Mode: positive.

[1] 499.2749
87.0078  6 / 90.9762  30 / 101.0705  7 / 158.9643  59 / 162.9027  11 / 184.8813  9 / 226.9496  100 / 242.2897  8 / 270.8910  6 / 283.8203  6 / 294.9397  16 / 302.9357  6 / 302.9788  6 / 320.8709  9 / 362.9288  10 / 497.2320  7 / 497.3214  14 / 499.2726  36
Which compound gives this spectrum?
Small ions: 101.0705 C4H9N2O+, 87.0078 C3H3O3+. RT = 530 s

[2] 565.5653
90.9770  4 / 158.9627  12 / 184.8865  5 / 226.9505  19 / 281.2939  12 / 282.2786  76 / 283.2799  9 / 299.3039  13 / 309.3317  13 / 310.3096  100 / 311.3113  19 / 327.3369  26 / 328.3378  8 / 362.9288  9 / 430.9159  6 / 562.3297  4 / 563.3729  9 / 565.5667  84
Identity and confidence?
Likely N-[2-(hexadecanoylamino)ethyl]octadecanamide, CCCCCCCCCCCCCCCCCC(=O)NCCNC(=O)CCCCCCCCCCCCCCC or a close isomer (C36H72N2O2, [M+H]+). This scan alone may not settle the call. Estimated probability 0.71. RT = 539 s.
Ranked candidates for C36H72N2O2 [M+H]+: N-[2-(hexadecanoylamino)ethyl]octadecanamide, CCCCCCCCCCCCCCCCCC(=O)NCCNC(=O)CCCCCCCCCCCCCCC 71% | none of these 29%

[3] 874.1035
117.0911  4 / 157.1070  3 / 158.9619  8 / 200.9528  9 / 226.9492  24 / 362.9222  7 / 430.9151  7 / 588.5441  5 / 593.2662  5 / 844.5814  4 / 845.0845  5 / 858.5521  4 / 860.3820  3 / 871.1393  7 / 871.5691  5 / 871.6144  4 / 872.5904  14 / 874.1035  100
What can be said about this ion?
Small ions: 157.1070 C6H13N4O+, 117.0911 C6H13O2+. RT = 541 s

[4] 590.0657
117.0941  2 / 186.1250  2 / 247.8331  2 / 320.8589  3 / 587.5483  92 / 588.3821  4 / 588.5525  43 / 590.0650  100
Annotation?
Likely inorganic or metal-containing ion. This scan alone may not settle the call. Estimated probability 0.78. RT = 545 s

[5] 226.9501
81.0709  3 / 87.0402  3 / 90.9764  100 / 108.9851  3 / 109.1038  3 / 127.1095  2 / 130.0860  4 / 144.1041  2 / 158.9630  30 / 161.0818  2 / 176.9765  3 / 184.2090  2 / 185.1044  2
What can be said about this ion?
Likely salt cluster ion: C3H3O6Na4+. This scan alone may not settle the call. Estimated probability 0.95. RT = 546 s

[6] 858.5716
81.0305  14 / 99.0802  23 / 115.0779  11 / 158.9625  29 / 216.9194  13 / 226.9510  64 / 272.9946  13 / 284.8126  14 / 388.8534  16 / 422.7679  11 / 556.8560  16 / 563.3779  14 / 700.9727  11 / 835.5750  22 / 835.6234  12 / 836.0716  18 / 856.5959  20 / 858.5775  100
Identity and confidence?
Small ions: 99.0802 C6H11O+. RT = 550 s

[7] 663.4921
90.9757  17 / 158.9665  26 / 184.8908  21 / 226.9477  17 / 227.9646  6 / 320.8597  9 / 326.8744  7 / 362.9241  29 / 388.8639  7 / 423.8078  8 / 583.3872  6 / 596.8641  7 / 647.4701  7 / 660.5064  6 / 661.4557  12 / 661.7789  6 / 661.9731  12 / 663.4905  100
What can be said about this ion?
Best ion formula, uncertain: C36H68N2NaO7+. This scan alone may not settle the call. Some main peaks are unassigned, so the spectrum may be mixed. RT = 551 s

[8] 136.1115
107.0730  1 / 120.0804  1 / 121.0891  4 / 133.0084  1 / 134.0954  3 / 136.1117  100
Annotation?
Composition C9H14N+; not identified further. RT = 552 s

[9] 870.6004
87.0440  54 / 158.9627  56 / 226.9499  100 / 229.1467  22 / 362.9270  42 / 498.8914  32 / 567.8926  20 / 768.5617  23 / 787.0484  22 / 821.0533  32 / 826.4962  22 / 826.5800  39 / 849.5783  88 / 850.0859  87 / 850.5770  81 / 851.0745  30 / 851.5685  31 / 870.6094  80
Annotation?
Small ions: 87.0440 C4H7O2+. RT = 558 s

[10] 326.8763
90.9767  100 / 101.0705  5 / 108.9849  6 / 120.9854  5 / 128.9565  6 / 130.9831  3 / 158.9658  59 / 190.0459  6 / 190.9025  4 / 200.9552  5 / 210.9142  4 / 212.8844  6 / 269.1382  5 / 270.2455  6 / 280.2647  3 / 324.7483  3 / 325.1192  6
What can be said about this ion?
Likely inorganic or metal-containing ion. Estimated probability 0.65. RT = 559 s

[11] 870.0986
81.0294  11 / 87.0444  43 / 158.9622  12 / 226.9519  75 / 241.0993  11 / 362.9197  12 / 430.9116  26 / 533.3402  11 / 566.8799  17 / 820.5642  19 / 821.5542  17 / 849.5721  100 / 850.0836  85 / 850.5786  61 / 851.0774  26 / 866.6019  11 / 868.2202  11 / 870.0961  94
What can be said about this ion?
Small ions: 87.0444 C4H7O2+. RT = 560 s

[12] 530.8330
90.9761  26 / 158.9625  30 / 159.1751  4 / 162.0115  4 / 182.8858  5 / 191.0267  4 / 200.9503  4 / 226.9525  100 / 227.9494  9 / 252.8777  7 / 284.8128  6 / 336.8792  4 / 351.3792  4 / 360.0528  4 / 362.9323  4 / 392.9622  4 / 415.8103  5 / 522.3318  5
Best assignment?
Likely inorganic or metal-containing ion. Estimated probability 0.80. RT = 561 s

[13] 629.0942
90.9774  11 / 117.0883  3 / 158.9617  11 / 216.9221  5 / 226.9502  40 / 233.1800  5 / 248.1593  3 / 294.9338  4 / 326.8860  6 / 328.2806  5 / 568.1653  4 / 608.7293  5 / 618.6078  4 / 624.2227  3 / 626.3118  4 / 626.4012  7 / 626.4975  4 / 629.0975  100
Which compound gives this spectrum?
Likely inorganic or metal-containing ion. Estimated probability 0.65. RT = 566 s

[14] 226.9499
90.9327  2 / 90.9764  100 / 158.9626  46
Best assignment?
Likely salt cluster ion: C3H3O6Na4+. This scan alone may not settle the call. Estimated probability 0.89. RT = 569 s

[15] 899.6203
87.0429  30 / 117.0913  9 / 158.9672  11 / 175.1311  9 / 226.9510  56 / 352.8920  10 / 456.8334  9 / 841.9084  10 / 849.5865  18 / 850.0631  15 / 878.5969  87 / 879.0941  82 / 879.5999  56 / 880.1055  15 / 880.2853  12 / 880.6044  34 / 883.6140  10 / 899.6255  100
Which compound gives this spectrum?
Small ions: 117.0913 C6H13O2+, 87.0429 C4H7O2+. RT = 569 s

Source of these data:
Organism: Homo sapiens
MS platform: maXis
Run details: material: feces
Dataset: Danone fermentation study
